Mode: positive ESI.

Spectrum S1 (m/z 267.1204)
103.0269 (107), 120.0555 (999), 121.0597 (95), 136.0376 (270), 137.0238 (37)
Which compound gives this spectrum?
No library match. Tentative formulas, best first: C10H15N6O3+ (61% of fragment height). Fragments with one fitting formula: 120.0555 C6H6N3+. Elutes at 0.5 min.

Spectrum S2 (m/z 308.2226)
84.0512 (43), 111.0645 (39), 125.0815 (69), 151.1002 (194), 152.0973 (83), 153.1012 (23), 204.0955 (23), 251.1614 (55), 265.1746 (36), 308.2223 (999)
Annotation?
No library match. Formula: undetermined. Elutes at 0.9 min.

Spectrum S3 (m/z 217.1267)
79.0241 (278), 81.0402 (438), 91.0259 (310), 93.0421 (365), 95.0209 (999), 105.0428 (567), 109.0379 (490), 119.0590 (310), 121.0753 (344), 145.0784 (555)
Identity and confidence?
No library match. Formula: undetermined. Elutes at 1.0 min.

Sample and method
Sample origin: Cortinarius causticus
MS platform: impact HD
Study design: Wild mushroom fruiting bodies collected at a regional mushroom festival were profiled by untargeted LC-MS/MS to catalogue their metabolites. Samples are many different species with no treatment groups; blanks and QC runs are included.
Sample metadata: extract: methanol; material: mushroom fruiting body tissue; setting: wild collected, mushroom festival, rural
Title: Mount Pisgah Mushrooms 2019 Samples
